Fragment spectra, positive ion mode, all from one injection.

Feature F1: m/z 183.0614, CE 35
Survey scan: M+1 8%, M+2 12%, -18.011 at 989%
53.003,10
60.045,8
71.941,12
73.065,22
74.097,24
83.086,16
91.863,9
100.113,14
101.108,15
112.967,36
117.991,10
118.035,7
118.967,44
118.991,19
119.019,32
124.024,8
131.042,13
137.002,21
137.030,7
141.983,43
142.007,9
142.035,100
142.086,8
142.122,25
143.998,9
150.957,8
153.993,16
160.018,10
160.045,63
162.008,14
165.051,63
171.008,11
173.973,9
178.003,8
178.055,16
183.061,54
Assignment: Precursor loses H2O to 165.051. Low-mass fragments fit 83.086 C6H11+. Retention time: 0.3 min.

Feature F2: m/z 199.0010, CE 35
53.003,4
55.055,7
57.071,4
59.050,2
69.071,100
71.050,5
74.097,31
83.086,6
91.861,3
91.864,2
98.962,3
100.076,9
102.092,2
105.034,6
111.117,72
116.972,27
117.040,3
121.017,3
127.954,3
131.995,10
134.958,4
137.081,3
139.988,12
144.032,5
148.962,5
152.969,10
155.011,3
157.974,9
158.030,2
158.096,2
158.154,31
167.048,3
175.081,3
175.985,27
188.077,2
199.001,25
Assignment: Unassigned. The spectrum may be mixed. Retention time: 0.3 min.

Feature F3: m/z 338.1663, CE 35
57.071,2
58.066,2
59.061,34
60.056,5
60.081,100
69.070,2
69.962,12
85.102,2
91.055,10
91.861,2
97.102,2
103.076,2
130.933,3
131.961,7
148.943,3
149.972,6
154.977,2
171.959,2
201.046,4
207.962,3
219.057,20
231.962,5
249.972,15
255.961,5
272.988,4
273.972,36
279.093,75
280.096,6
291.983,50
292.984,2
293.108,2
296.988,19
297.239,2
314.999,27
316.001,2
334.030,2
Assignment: Precursor loses C3H9N to 279.093. Low-mass fragments fit 91.055 C7H7+. The spectrum may be mixed. Retention time: 0.4 min.

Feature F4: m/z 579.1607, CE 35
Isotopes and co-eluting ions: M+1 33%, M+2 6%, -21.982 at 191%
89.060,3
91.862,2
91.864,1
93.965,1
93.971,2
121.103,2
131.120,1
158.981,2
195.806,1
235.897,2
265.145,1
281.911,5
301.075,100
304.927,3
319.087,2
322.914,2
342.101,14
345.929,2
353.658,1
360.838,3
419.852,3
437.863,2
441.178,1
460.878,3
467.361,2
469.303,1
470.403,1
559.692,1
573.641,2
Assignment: Composition C36H30NaO2P2+; not identified further. Another ion of the same compound would help confirm this. Retention time: 0.4 min.

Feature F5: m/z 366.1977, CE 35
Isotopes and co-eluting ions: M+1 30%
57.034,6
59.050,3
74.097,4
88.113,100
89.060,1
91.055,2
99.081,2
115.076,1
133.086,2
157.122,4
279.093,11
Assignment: Low-mass fragments fit 88.113 C5H14N+. Retention time: 0.5 min.

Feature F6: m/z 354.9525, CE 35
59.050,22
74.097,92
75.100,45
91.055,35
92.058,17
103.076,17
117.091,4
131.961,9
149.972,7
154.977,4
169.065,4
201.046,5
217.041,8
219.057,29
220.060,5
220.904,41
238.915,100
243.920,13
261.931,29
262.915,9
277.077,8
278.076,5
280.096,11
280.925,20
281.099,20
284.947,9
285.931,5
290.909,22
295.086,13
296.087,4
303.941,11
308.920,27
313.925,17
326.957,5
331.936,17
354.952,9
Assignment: Low-mass fragments fit 103.076 C5H11O2+, 91.055 C7H7+, 74.097 C4H12N+. Possible markers: 91.055 (benzyl or tropylium). The spectrum may be mixed. Retention time: 0.5 min.

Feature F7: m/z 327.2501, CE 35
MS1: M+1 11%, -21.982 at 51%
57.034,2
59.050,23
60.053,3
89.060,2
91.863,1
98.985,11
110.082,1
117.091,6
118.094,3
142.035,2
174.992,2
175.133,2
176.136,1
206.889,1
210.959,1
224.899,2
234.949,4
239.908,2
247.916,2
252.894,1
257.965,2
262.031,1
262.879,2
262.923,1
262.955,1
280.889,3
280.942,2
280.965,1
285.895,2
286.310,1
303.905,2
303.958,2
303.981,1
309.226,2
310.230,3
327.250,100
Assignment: Low-mass fragments fit 117.091 C6H13O2+, 89.060 C4H9O2+. Retention time: 0.6 min.

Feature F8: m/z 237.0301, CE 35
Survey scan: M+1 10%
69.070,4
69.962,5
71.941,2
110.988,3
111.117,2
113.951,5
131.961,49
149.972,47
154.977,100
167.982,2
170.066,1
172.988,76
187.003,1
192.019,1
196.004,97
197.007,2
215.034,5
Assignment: Reads as inorganic or metal-containing ion. Retention time: 0.6 min.

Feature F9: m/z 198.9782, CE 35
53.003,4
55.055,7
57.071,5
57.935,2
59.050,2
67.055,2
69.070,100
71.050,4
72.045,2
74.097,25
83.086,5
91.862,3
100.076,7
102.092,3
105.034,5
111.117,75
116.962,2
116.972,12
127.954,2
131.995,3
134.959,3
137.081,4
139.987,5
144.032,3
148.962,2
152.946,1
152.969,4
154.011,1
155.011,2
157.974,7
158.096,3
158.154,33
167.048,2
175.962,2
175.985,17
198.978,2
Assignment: No annotation. The spectrum may be mixed. Retention time: 0.7 min.

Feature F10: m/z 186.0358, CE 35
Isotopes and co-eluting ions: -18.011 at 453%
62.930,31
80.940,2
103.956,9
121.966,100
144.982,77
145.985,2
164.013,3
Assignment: Reads as inorganic or metal-containing ion. Retention time: 0.7 min.

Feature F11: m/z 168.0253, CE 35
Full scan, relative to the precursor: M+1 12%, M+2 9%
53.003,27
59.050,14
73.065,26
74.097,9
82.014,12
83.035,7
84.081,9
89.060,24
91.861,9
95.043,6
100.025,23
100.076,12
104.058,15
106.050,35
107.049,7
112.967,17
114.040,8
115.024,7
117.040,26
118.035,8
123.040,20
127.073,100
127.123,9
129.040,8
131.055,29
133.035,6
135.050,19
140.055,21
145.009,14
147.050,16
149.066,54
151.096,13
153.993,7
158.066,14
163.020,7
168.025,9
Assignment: Low-mass fragments fit 107.049 C7H7O+. Retention time: 0.9 min.

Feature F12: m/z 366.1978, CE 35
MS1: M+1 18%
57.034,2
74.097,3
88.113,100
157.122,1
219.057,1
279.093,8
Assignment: Low-mass fragments fit 88.113 C5H14N+. Candidate ion formulas, none certain: C22H25FN3O+ 0.10. Retention time: 0.9 min.

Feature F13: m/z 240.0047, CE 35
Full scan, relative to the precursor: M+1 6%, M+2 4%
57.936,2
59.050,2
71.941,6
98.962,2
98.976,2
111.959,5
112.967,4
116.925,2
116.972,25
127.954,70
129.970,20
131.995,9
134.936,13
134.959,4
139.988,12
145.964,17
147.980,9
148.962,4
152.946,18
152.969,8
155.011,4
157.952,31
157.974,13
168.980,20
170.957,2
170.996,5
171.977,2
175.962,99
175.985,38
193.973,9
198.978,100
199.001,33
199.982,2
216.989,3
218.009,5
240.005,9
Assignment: Reads as inorganic or metal-containing ion. Retention time: 0.9 min.

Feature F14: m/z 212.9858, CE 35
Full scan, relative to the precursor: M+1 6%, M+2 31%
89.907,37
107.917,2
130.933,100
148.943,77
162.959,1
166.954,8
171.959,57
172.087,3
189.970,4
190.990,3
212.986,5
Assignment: Reads as inorganic or metal-containing ion. Retention time: 0.9 min.

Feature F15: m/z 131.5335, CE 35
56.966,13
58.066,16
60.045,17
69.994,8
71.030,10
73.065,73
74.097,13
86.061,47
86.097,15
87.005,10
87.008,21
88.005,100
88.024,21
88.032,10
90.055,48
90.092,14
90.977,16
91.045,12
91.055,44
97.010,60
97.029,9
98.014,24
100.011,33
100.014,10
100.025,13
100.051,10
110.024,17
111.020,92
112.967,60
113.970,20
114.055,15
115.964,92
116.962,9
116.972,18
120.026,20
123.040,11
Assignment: No annotation. Retention time: 0.9 min.

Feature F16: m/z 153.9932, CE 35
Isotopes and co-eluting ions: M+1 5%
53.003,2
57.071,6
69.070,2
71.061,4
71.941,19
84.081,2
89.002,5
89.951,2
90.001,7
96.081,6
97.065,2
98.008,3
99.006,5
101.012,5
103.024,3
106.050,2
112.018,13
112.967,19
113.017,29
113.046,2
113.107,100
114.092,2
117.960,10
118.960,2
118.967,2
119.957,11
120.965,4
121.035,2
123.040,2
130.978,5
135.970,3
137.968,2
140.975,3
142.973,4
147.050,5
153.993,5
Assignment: No confident match or formula. Retention time: 1.0 min.

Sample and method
Instrument: Thermo Q Exactive Orbitrap
Run type: blank
Data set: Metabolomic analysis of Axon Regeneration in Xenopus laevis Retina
